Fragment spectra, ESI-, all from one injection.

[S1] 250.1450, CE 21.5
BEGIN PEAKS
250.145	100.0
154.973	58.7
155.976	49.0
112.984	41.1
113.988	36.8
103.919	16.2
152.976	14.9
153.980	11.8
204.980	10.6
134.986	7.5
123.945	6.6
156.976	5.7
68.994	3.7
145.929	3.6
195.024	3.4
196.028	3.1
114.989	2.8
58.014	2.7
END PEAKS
Likely inorganic or metal-containing ion. The spectrum may be mixed. Retention time: 32.8 min.

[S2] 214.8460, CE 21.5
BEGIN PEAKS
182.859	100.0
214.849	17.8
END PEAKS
Likely inorganic or metal-containing ion. A better scan would help confirm this. The spectrum may be mixed. Retention time: 32.8 min.

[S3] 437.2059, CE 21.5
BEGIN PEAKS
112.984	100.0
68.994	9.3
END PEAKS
Ion formula probably C23H30N2NaO5-. This ion alone may not settle the call. Retention time: 32.8 min.

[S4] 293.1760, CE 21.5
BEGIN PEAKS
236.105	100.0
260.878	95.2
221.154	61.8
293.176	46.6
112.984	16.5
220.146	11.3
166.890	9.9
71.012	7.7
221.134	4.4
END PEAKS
C17H25O4-; most likely C17H26O4 as [M-H]-. No structure assigned. A better scan would help confirm this. Retention time: 32.8 min.
Peak assignments: m/z 220.146 C14H20O2-•; m/z 221.134 C17H17- loss of H8O4; m/z 221.154 C14H21O2- loss of C3H4O2; m/z 236.105 C13H16O4-•; m/z 293.176 C17H25O4- (precursor)

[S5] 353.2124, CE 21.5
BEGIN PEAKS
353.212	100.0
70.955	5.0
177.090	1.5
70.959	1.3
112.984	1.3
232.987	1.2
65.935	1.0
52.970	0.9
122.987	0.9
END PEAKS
Ion formula probably C23H29O3-. A better scan would help confirm this. Retention time: 32.8 min.

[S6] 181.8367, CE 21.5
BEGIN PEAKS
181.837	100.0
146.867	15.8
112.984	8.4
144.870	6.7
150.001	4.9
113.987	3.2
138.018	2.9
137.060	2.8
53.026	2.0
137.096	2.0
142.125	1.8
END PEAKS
Likely inorganic or metal-containing ion. Retention time: 32.8 min.

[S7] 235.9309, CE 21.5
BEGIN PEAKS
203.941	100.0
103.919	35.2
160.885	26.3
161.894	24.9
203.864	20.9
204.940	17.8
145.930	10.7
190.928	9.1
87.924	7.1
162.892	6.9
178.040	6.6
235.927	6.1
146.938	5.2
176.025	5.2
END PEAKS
Likely inorganic or metal-containing ion. The spectrum may be mixed. Retention time: 32.8 min.

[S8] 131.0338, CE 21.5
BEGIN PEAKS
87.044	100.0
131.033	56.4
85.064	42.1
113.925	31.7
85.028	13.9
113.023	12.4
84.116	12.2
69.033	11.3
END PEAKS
Mass differences fit H2O to 113.023, CO2 to 87.044, CH2O2 to 85.028. Formula: undetermined. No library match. Retention time: 32.9 min.

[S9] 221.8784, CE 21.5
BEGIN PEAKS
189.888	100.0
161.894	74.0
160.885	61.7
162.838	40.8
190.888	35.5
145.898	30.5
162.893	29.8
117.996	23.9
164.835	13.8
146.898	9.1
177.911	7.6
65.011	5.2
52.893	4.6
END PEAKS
Likely inorganic or metal-containing ion. Retention time: 32.9 min.

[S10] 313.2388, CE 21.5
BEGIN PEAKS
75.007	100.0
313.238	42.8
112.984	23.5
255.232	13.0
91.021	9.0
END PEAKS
C18H33O4-; most likely C18H34O4 as [M-H]-. No structure assigned. Some main peaks are unassigned, so the spectrum may be mixed. Retention time: 32.9 min.

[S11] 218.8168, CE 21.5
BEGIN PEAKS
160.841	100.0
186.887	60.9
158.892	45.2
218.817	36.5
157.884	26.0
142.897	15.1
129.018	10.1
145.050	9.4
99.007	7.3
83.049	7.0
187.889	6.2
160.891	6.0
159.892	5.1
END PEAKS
Likely inorganic or metal-containing ion. The spectrum may be mixed. Retention time: 32.9 min.

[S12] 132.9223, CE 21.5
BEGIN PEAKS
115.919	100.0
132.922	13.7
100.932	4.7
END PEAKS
Likely inorganic or metal-containing ion. A better scan would help confirm this. Retention time: 32.9 min.

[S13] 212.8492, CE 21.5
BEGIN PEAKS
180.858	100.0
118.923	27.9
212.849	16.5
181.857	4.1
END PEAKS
Likely inorganic or metal-containing ion. The spectrum may be mixed. Retention time: 32.9 min.

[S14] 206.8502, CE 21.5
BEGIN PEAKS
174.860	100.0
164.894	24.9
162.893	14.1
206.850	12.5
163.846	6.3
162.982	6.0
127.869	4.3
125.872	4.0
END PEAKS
Likely inorganic or metal-containing ion. The spectrum may be mixed. Retention time: 32.9 min.

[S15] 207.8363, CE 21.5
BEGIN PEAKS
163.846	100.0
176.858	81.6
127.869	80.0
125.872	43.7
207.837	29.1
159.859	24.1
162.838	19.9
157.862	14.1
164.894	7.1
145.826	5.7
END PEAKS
Likely inorganic or metal-containing ion. The spectrum may be mixed. Retention time: 32.9 min.

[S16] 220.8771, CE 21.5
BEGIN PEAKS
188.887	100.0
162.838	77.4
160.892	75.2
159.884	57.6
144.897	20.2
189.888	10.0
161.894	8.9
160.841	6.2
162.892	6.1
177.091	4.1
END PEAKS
Likely inorganic or metal-containing ion. Retention time: 32.9 min.

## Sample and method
Organism or sample type: Solanum lycopersicum
Instrument: Thermo Q Exactive Plus Orbitrap
Preparation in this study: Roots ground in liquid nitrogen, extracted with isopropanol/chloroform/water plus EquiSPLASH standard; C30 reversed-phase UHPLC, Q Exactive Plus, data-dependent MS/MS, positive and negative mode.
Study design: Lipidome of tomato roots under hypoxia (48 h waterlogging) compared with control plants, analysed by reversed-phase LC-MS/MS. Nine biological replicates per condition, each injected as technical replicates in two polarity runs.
This injection: strain: Moneymaker; extract: isopropanol/chloroform/methanol lipid extraction; treatment: hypoxia (48 h waterlogging); method: C30 reversed phase, negative mode; material: roots
Data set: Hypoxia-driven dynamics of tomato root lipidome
